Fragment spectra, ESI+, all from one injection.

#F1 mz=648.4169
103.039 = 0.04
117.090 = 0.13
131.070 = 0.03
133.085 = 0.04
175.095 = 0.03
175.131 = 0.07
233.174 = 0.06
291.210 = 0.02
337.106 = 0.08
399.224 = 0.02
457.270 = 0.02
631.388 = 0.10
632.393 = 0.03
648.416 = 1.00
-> Precursor loses NH3 to 631.388. Fragments with one fitting formula: 103.039 C4H7O3+. Formula: undetermined. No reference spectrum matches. RT = 4.0 min

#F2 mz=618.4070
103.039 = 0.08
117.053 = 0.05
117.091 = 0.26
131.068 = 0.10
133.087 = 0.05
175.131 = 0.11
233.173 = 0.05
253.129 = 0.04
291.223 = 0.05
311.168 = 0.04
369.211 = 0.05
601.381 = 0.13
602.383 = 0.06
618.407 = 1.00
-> Precursor loses NH3 to 601.381. Fragments with one fitting formula: 133.087 C6H13O3+, 117.091 C6H13O2+, 103.039 C4H7O3+. Often a marker: 133.087 (polyethylene glycol unit); isomers are possible. Formula: undetermined. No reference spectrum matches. RT = 4.2 min

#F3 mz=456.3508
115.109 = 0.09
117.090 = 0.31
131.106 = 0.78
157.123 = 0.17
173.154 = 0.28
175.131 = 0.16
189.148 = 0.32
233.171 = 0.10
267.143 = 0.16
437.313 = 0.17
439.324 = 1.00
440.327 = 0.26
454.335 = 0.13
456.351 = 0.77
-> Precursor loses NH3 to 439.324. Candidate ion formulas, none certain: C26H50NO3S+, score 0.72. Under C26H50NO3S+: assigned ions: 439.324 C26H47O3S+, 189.148 C10H21O3+, 175.131 C9H19O3+, 173.154 C10H21O2+, 157.123 C9H17O2+, 131.106 C7H15O2+, 117.090 C6H13O2+. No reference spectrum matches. RT = 4.9 min

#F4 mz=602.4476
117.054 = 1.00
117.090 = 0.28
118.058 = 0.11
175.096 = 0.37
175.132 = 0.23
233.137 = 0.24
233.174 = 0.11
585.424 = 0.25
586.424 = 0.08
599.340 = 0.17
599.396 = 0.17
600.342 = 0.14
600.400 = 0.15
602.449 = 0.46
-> Precursor loses NH3 to 585.424. Fragments with one fitting formula: 117.054 C5H9O3+. Formula: undetermined. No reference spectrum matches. RT = 4.9 min

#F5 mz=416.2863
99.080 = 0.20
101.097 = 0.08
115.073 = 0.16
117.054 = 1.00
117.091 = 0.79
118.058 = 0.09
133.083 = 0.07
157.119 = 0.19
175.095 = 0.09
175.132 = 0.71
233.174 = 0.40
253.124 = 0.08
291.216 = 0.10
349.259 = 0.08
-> Fragments with one fitting formula: 117.054 C5H9O3+, 101.097 C6H13O+. Formula: undetermined. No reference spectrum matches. RT = 6.1 min

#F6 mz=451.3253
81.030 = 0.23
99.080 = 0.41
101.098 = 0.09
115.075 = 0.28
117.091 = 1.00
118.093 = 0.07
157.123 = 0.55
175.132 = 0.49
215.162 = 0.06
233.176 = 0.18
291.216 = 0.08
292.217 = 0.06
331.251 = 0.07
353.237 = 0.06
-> Likely formula C23H46O8 ([M+H]+, ion C23H47O8+). (p = 0.72). RT = 7.2 min.
Annotated peaks: 99.080: C6H11O+; 115.075: C6H11O2+; 117.091: C6H13O2+; 157.123: C9H17O2+; 175.132: C9H19O3+; 233.176: C12H25O4+; 291.216: C15H31O5+ (loss of C8H16O3)

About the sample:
Acquired on: maXis
Run type: blank
Study: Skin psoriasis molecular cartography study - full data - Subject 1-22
